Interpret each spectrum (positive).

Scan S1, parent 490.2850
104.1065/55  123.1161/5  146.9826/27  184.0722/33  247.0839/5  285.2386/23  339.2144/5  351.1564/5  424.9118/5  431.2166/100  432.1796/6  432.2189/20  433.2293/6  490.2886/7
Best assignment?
A weak lead: LPC 14:0, C22H46NO7P, [M+Na]+. Retention 364 s.
Fragment ions: 104.1065 C5H14NO+; 123.1161 C9H15+; 351.1564 C15H28O7P+ (C7H18NNa lost); 431.2166 C19H37NaO7P+ (C3H9N lost); 490.2886 C22H46NNaO7P+ precursor

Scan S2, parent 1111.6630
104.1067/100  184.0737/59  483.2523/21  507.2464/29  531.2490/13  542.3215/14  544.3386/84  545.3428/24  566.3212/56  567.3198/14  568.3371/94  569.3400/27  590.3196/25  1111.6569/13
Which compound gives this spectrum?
By mass alone: 104.1067 C5H14NO+. Possible markers: 104.1067 (choline). No confident formula. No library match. Retention 421 s.

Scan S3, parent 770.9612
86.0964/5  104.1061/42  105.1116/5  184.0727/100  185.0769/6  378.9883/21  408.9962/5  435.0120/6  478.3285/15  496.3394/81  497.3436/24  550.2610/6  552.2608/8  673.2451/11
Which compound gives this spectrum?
By mass alone: 104.1061 C5H14NO+, 86.0964 C5H12N+. Possible markers: 104.1061 (choline). No confident formula. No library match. Retention 440 s.

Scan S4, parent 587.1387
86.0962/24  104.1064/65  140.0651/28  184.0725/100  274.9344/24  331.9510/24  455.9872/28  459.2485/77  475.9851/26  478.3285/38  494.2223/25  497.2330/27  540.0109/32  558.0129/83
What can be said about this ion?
By mass alone: 104.1064 C5H14NO+, 86.0962 C5H12N+. Possible markers: 104.1064 (choline). No confident formula. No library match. Retention 444 s.

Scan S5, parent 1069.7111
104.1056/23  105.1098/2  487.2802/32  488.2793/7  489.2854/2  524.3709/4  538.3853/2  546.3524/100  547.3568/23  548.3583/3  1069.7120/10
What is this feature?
Composition C52H108N2NaO14P2+; not identified further. Much of the strong signal is not assigned to this ion. Retention 525 s.

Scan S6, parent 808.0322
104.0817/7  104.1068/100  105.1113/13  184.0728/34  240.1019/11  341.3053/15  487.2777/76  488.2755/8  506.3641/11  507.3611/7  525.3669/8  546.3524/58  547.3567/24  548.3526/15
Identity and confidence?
By mass alone: 104.1068 C5H14NO+, 104.0817 C3H10N3O+. Possible markers: 104.1068 (choline). No confident formula. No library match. Retention 527 s.

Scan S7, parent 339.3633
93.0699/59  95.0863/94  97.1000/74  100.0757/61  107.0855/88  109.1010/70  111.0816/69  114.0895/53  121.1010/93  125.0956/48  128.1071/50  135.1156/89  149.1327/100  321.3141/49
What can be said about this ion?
By mass alone: 128.1071 C7H14NO+, 125.0956 C8H13O+, 121.1010 C9H13+, 109.1010 C8H13+, 107.0855 C8H11+, 100.0757 C5H10NO+, 93.0699 C7H9+. No confident formula. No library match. Retention 840 s.

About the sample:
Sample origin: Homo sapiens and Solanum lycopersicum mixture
Acquired on: maXis
Sample metadata: serum percent: 100; material: mixture of human serum (NIST SRM 1950), human fecal extracts and tomato seedling extract; extract: 70/30 methanol/water, SPE Oasis HLB
Study: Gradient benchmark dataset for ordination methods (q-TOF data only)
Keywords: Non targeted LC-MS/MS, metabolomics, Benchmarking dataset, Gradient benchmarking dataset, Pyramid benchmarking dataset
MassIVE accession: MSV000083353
